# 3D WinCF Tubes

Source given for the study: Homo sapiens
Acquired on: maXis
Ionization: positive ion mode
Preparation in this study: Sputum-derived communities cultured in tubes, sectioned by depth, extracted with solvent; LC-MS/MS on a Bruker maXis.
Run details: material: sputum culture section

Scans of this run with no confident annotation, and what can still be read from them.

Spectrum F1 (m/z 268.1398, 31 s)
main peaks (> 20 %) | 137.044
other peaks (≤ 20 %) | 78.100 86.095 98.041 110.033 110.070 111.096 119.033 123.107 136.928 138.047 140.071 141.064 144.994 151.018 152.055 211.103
Small ions: 86.095 C5H12N+.

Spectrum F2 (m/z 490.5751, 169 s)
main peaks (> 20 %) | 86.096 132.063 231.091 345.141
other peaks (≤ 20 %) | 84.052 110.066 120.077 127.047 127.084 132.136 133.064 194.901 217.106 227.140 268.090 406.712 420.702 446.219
Small ions: 86.096 C5H12N+. Possible markers: 86.096 (leucine or isoleucine immonium).

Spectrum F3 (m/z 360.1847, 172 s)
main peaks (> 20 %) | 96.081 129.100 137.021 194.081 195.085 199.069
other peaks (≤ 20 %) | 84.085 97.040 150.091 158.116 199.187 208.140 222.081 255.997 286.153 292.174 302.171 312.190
Small ions: 97.040 C4H5N2O+, 96.081 C6H10N+.

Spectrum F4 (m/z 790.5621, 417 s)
main peaks (> 20 %) | 184.072 [C5H15NO4P+] 605.553 [C39H73O4+]
other peaks (≤ 20 %) | 124.991 132.988 148.123 155.009 [C3H8O5P+] 168.038 176.130 185.080 [C9H13O4+] 311.127 330.252 350.242 [C17H37NO4P+] 432.959 478.966 606.555 [C35H77NO4P+] 615.163 669.061 788.641
Tentatively the lipid PS 36:1 (C42H80NO10P, [M+H]+). A better scan would help confirm this. Confidence 0.68.

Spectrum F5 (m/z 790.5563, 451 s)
main peaks (> 20 %) | 184.071 [C5H15NO4P+]
other peaks (≤ 20 %) | 86.095 [C5H12N+] 152.066 185.075 186.081 204.079 352.284 [C21H38NO3+] 358.200 379.366 440.782 476.381 [C26H55NO4P+] 477.197 479.197 605.551 [C39H73O4+] 606.561 [C35H77NO4P+] 616.983 728.051 788.525
Likely the lipid PC 34:2;O2 (C42H80NO10P, [M+H]+). Confidence 0.75.

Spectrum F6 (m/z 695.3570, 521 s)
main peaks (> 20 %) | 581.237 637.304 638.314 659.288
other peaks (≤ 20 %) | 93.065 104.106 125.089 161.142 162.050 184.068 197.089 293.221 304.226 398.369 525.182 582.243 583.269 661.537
Small ions: 104.106 C5H14NO+.

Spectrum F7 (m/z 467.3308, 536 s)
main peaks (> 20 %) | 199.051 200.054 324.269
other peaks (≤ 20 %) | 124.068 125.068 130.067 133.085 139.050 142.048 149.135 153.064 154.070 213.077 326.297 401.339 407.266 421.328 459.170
Unknown.

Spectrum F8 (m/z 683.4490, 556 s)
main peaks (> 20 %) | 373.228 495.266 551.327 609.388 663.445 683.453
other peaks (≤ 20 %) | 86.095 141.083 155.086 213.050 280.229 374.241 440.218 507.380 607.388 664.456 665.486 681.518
Mass differences fit HF to 663.445. Small ions: 155.086 C12H11+, 86.095 C5H12N+. Possible markers: 86.095 (leucine or isoleucine immonium).

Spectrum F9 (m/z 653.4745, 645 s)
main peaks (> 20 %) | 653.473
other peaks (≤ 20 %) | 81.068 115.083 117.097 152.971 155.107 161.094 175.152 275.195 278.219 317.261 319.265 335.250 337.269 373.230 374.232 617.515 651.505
Tentative composition C39H66NaO6+. This spectrum alone may not be enough to confirm it.

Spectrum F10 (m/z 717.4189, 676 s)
main peaks (> 20 %) | 109.099 497.274 498.278 588.527 657.495
other peaks (≤ 20 %) | 119.085 [C9H11+] 134.020 223.144 [C12H19N2O2+] 228.149 [C14H18N3+] 268.296 364.154 380.273 [C17H38N3O6+] 497.386 577.509 617.541 656.487 715.600 717.417 [C36H57N6O9+ (precursor)]
Tentative composition C36H57N6O9+. This spectrum alone may not be enough to confirm it. Confidence 0.58.

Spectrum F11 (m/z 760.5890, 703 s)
main peaks (> 20 %) | 184.072 [C5H15NO4P+]
other peaks (≤ 20 %) | 99.078 104.105 144.982 146.983 [C4H4O4P+] 153.102 184.105 186.124 291.207 [C15H32O3P+] 414.091 475.397 632.676 633.508 641.508 691.519 [C38H76O8P+ (loss of C4H7N)] 741.561 756.468 757.595
Tentative composition C42H83NO8P+. Class: Glycerophospholipids. Confidence 0.58.

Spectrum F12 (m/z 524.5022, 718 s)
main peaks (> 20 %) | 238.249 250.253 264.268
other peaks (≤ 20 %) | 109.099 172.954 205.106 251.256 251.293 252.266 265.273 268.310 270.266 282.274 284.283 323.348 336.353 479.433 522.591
Tentatively the lipid Cer 33:1;O2 (C33H65NO3, [M+H]+).

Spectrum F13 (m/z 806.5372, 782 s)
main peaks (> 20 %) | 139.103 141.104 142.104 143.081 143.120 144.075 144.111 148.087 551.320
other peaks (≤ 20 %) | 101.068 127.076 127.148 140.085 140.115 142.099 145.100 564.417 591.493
Small ions: 144.111 C6H14N3O+, 144.075 C5H10N3O2+, 127.148 C9H19+, 127.076 C7H11O2+.
